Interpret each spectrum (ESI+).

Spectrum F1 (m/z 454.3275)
454.327   265 <precursor>;
436.317   60 <C24H42N3O4+ loss of H2O>;
323.233   39;
322.249   82 <C18H32N3O2+>;
245.186   85 <C12H25N2O3+>;
228.159   418 <C12H22NO3+>;
227.175   53 <C12H23N2O2+>;
210.149   999 <C12H20NO2+>;
209.165   237 <C12H21N2O+>;
192.138   523 <C12H18NO+>;
182.154   47 <C11H20NO+>;
132.102   31;
126.091   111 <C7H12NO+>;
114.092   387 <C6H12NO+>;
98.097   34;
96.081   145 <C6H10N+>;
74.097   205 <C4H12N+>;
69.070   32
-> Likely formula C24H43N3O5 ([M+H]+, ion C24H44N3O5+). Confidence 0.79. Retention time: 5.4 min.
Structure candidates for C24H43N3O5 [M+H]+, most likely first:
  10% O=C1CCCCCNC(=O)CCCCCOC(=O)CCCCCNC(=O)CCCCCN1 (in silico)
  90% other

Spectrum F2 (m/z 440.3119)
339.229   89 <C18H31N2O4+>;
338.244   86 <C18H32N3O3+>;
245.186   86 <C12H25N2O3+>;
243.170   80 <C12H23N2O3+>;
228.160   99 <C12H22NO3+>;
226.144   45 <C12H20NO3+>;
225.159   73 <C12H21N2O2+>;
208.133   281 <C12H18NO2+>;
207.149   47 <C12H19N2O+>;
132.102   104 <C6H14NO2+>;
114.092   999 <C6H12NO+>;
112.076   122 <C6H10NO+>;
96.081   118 <C6H10N+>;
95.050   84 <C6H7O+>;
74.097   981 <C4H12N+>;
69.070   48 <C5H9+>;
59.050   45 <C3H7O+>;
57.071   87 <C4H9+>
-> Best ion formula, uncertain: C23H42N3O5+. Confidence 0.75. Retention time: 5.4 min.

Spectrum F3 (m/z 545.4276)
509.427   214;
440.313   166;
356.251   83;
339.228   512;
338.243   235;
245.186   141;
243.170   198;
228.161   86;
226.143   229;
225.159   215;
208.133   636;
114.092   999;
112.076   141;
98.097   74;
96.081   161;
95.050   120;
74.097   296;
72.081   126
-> Low-mass fragments fit 114.092 C6H12NO+, 112.076 C6H10NO+, 98.097 C6H12N+, 96.081 C6H10N+, 95.050 C6H7O+, 74.097 C4H12N+, 72.081 C4H10N+. Retention time: 5.4 min.

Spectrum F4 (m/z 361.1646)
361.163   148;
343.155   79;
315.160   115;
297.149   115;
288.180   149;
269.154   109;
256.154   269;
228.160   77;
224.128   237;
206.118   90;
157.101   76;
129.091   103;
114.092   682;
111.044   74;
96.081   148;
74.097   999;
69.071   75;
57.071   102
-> Likely formula C20H24O6 ([M+H]+, ion C20H25O6+). Some main peaks are unassigned, so the spectrum may be mixed. Retention time: 5.4 min.

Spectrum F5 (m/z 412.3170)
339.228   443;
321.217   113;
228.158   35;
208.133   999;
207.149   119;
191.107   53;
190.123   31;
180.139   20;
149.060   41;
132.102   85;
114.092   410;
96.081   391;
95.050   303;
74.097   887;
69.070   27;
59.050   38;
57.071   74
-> Formula candidates: C22H42N3O4+ 0.60. If right, neutral C22H41N3O4, [M+H]+. Assuming C22H42N3O4+: assigned ions: 339.228 C18H31N2O4+, 208.133 C12H18NO2+, 207.149 C12H19N2O+, 191.107 C12H15O2+, 149.060 C9H9O2+, 132.102 C6H14NO2+, 114.092 C6H12NO+, 96.081 C6H10N+, 95.050 C6H7O+, 74.097 C4H12N+, 57.071 C4H9+. Retention time: 5.4 min.

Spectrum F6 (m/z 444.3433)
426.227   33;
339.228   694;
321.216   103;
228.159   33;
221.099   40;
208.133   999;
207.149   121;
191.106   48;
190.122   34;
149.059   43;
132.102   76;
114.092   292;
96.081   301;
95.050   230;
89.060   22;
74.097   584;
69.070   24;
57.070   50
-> Low-mass fragments fit 132.102 C6H14NO2+, 114.092 C6H12NO+, 96.081 C6H10N+, 95.050 C6H7O+, 74.097 C4H12N+, 57.070 C4H9+. Formula candidates: C23H46N3O5+ 0.34. Retention time: 5.4 min.

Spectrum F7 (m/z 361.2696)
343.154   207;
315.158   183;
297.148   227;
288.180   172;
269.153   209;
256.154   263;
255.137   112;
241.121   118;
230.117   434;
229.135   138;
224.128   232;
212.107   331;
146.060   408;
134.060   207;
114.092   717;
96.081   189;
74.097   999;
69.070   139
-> Low-mass fragments fit 146.060 C9H8NO+, 134.060 C8H8NO+, 114.092 C6H12NO+, 96.081 C6H10N+, 74.097 C4H12N+, 69.070 C5H9+. Retention time: 5.4 min.

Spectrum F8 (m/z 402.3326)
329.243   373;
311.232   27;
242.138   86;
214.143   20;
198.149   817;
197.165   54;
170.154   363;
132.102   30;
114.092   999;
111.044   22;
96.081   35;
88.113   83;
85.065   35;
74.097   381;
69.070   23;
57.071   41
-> Low-mass fragments fit 170.154 C10H20NO+, 114.092 C6H12NO+, 88.113 C5H14N+, 74.097 C4H12N+. Formula candidates: C21H44N3O4+ 0.12. Retention time: 5.4 min.

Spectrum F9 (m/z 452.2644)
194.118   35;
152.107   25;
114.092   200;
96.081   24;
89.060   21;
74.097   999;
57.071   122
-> Low-mass fragments fit 114.092 C6H12NO+, 74.097 C4H12N+. Formula candidates: C24H38NO7+ 0.85. Retention time: 5.5 min.

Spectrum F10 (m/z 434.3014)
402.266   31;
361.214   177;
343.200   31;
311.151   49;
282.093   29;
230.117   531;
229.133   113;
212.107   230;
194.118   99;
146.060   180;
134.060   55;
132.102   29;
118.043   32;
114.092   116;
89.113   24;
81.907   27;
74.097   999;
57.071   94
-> Low-mass fragments fit 114.092 C6H12NO+, 74.097 C4H12N+. Retention time: 5.5 min.

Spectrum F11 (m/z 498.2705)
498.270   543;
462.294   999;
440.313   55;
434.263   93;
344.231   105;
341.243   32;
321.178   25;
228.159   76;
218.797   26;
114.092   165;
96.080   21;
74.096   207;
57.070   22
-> Precursor loses HCl to 462.294. Low-mass fragments fit 114.092 C6H12NO+, 74.096 C4H12N+. Retention time: 5.5 min.

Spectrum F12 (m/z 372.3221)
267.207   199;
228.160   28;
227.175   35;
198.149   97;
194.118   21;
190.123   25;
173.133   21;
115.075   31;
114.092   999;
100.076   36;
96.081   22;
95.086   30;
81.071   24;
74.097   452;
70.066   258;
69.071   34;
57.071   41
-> Low-mass fragments fit 114.092 C6H12NO+, 74.097 C4H12N+, 70.066 C4H8N+. Formula candidates: C20H42N3O3+ 0.48. Retention time: 5.5 min.

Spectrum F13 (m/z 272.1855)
272.185   118 <precursor>;
240.159   122 <C13H22NO3+ loss of CH4O>;
214.144   23;
212.165   33;
208.133   87 <C12H18NO2+ loss of C2H8O2>;
160.097   146 <C7H14NO3+>;
146.118   381 <C7H16NO2+>;
129.091   111 <C7H13O2+>;
127.075   430 <C7H11O2+>;
114.092   577 <C6H12NO+>;
100.076   160 <C5H10NO+>;
97.065   40 <C6H9O+>;
96.081   75 <C6H10N+>;
95.050   271 <C6H7O+>;
69.071   124 <C5H9+>;
67.055   999 <C5H7+>
-> Likely formula C14H25NO4 ([M+H]+, ion C14H26NO4+). Likely class: Fatty Acyls. Confidence 0.87. Retention time: 5.5 min.

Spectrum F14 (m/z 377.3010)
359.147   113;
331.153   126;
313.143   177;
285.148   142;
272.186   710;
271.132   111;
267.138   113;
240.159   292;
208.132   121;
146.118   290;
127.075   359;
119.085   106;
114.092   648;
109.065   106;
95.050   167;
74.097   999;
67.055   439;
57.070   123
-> Low-mass fragments fit 146.118 C7H16NO2+, 127.075 C7H11O2+, 119.085 C9H11+, 114.092 C6H12NO+, 109.065 C7H9O+, 95.050 C6H7O+, 74.097 C4H12N+, 67.055 C5H7+, 57.070 C4H9+. Formula candidates: C19H41N2O5+ 0.46. Retention time: 5.5 min.

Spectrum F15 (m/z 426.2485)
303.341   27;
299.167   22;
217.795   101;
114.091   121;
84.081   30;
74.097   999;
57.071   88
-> Low-mass fragments fit 114.091 C6H12NO+, 74.097 C4H12N+. Formula candidates: C22H36NO7+ 0.70. Retention time: 5.5 min.

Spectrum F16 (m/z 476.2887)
476.288   32 <precursor>;
341.243   105 <C18H33N2O4+>;
340.259   28;
245.186   62 <C12H25N2O3+>;
231.126   22;
228.159   221 <C12H22NO3+>;
227.175   64 <C12H23N2O2+>;
209.165   29;
132.102   41 <C6H14NO2+>;
114.092   999 <C6H12NO+>;
113.108   27;
96.081   42 <C6H10N+>;
74.097   21;
69.071   25
-> Best ion formula, uncertain: C23H43ClN3O5+. Confidence 0.69. Retention time: 5.5 min.
Structure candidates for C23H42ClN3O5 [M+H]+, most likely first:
  15% O=C(O)CCCCCNC(=O)CCCCCNC(=O)CCCCCNC(=O)CCCCCl (in silico)
  85% other

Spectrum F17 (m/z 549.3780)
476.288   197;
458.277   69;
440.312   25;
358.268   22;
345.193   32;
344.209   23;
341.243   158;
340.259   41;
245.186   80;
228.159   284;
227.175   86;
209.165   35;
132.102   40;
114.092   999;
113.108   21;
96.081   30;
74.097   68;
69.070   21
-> Low-mass fragments fit 114.092 C6H12NO+, 74.097 C4H12N+. Retention time: 5.5 min.

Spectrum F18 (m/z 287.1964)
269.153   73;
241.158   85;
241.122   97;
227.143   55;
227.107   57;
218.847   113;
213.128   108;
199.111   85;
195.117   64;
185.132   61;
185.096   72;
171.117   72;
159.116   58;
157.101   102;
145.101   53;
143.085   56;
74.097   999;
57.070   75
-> Low-mass fragments fit 74.097 C4H12N+, 57.070 C4H9+. Retention time: 5.5 min.

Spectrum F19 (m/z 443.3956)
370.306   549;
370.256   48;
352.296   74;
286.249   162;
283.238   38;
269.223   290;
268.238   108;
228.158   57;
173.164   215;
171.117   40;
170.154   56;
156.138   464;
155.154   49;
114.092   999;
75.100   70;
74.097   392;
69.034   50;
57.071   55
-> Low-mass fragments fit 170.154 C10H20NO+, 156.138 C9H18NO+, 114.092 C6H12NO+, 74.097 C4H12N+. Retention time: 5.5 min.

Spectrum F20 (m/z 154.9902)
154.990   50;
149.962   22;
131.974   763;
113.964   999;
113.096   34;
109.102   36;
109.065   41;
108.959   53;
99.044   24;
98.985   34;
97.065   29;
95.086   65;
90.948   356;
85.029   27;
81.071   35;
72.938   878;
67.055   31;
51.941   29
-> Reads as inorganic or metal-containing ion. Confidence 0.80. Retention time: 5.6 min.

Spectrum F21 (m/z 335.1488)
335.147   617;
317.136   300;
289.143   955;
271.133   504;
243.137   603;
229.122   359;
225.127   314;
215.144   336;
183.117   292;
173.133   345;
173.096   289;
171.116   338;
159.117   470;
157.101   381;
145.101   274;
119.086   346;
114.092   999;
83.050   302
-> Precursor loses CH2O2 to 289.143, CH2O2 + H2O to 271.133, C6H10O5 to 173.096, C6H8O6 to 159.117. Low-mass fragments fit 173.133 C13H17+, 173.096 C12H13O+, 159.117 C12H15+, 157.101 C12H13+, 145.101 C11H13+, 119.086 C9H11+, 114.092 C6H12NO+, 83.050 C5H7O+. Retention time: 5.6 min.

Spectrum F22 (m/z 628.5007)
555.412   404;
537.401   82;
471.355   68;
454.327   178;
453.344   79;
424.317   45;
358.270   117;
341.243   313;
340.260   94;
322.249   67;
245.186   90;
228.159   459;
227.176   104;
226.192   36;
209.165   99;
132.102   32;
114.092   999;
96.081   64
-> Low-mass fragments fit 114.092 C6H12NO+, 96.081 C6H10N+. Retention time: 5.6 min.

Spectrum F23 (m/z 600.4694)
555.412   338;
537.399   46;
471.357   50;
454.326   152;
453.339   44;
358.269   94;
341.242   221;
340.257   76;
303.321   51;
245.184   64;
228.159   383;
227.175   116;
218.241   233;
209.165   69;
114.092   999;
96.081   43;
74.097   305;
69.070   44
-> Precursor loses C2H7N to 555.412. Low-mass fragments fit 114.092 C6H12NO+, 74.097 C4H12N+. Retention time: 5.6 min.

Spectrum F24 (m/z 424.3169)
341.243   156 <C18H33N2O4+ loss of C5H9N>;
340.261   23;
228.159   313 <C12H22NO3+>;
227.176   48 <C12H23N2O2+>;
217.961   24;
210.149   81 <C12H20NO2+>;
209.165   49 <C12H21N2O+>;
198.149   81 <C11H20NO2+>;
197.165   41 <C11H21N2O+>;
182.154   41 <C11H20NO+>;
170.154   48 <C10H20NO+>;
114.092   999 <C6H12NO+>;
113.108   33;
100.113   29;
96.081   63 <C6H10N+>;
74.097   307 <C4H12N+>;
69.071   32;
57.071   29
-> Best ion formula, uncertain: C23H42N3O4+. Another ion of the same compound would help confirm this. Confidence 0.83. Retention time: 5.6 min.

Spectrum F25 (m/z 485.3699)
424.317   232;
394.309   366;
337.211   142;
307.200   154;
297.254   165 <C17H33N2O2+>;
228.159   171;
227.174   131;
219.116   372;
210.149   526 <C12H20NO2+>;
198.149   999 <C11H20NO2+>;
197.165   200 <C11H21N2O+>;
180.138   512 <C11H18NO+>;
170.154   384 <C10H20NO+>;
114.092   708 <C6H12NO+>;
110.060   252 <C6H8NO+>;
88.112   112 <C5H14N+>;
75.100   118;
74.097   823 <C4H12N+>
-> Best ion formula, uncertain: C25H49N4O5+. This spectrum alone may not be enough to confirm it. Confidence 0.51. Retention time: 5.6 min.

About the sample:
Source given for the study: environmental samples
MS platform: Q Exactive
Sample: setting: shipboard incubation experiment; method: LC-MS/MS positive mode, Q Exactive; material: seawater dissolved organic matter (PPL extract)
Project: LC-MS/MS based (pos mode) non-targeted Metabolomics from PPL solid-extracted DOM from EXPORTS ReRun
Tags: dom, EXPORTS, Marine Metabolomics
